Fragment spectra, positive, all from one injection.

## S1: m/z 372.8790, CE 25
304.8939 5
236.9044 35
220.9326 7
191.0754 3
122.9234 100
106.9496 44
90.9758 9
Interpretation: Reads as inorganic or metal-containing ion.

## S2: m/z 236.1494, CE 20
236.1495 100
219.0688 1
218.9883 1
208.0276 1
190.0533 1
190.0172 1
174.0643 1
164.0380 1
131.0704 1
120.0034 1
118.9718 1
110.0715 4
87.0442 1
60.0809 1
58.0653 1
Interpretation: Small ions: 131.0704 C6H11O3+, 110.0715 C5H8N3+, 87.0442 C4H7O2+, 60.0809 C3H10N+, 58.0653 C3H8N+. Formula: undetermined. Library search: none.

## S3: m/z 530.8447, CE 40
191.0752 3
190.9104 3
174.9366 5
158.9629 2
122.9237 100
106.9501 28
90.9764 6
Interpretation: Reads as inorganic or metal-containing ion.

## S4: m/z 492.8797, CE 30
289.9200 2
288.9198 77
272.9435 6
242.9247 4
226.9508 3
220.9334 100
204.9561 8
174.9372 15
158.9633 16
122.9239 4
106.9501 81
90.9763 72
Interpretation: Reads as inorganic or metal-containing ion.

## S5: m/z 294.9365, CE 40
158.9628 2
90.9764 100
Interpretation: Reads as salt cluster ion (C4O4F6Na3+).

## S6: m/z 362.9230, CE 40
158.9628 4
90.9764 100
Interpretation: Reads as salt cluster ion (C5H5O10Na6+).

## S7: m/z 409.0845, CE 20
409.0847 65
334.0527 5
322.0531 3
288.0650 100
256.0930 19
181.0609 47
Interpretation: Formula candidates: C18H15F2N2O7+ (score 0.19, explains 100%). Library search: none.

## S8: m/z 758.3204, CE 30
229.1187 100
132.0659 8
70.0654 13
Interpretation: Small ions: 132.0659 C5H10NO3+, 70.0654 C4H8N+. Formula candidates: C30H52N3O19+ (score 0.18, explains 100%). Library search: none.

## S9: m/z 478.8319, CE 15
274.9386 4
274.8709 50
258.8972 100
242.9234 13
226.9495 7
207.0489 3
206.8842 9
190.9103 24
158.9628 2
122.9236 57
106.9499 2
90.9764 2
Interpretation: Reads as inorganic or metal-containing ion.

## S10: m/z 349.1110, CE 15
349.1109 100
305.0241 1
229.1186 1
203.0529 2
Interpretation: C12H22NaO10+; most likely C12H22O10 as [M+Na]+. No structure assigned.

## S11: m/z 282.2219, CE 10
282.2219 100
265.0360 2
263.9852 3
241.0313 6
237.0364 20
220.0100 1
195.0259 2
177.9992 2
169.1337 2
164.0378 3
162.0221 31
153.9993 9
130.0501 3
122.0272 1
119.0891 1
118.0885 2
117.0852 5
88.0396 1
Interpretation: Tentative composition C20H28N+. A better scan would help confirm this.

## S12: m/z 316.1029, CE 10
316.1024 100 precursor
300.0822 5
299.0990 8
298.9610 3
274.9837 2
271.9741 2
256.9733 4
230.0479 3
228.1337 2
212.0661 3
212.0370 2
185.0553 3
178.2296 2
174.1232 7
141.0732 2
140.0701 57 C7H10NO2+
139.0939 2
139.0206 2
138.0904 2
133.0601 7
122.0594 9 C7H8NO+
114.0652 2
Interpretation: C13H18NO8+; most likely C13H17NO8 as [M+H]+. No structure assigned. A better scan would help confirm this.
Ranked candidates for C13H17NO8 [M+H]+: Cc1c(OC2OC(C(=O)O)C(O)C(O)C2O)c(=O)ccn1C: 8% | Nc1cc(CO)ccc1OC1OC(C(=O)O)C(O)C(O)C1O: 5% | none of these: 87%

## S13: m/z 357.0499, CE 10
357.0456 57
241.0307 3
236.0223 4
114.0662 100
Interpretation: Small ions: 114.0662 C4H8N3O+. Formula candidates: C12H13N4O7S+ (score 0.11, explains 67%). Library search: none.

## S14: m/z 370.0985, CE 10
370.0981 2 precursor
353.0724 10 C12H17O12+ loss of NH3
352.0360 2
326.1474 5
309.9852 2
250.0941 11
237.0542 3
229.1186 3
178.2269 2
177.0398 100 C6H9O6+
142.0865 3
141.0187 10 C6H5O4+
Interpretation: Tentative composition C12H20NO12+.

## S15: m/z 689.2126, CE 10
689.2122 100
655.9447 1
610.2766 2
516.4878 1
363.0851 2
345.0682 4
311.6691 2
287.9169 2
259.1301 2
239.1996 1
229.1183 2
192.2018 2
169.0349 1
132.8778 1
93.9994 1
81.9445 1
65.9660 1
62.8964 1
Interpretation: Tentative composition C24H42NaO21+.

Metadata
Source given for the study: Homo sapiens
Data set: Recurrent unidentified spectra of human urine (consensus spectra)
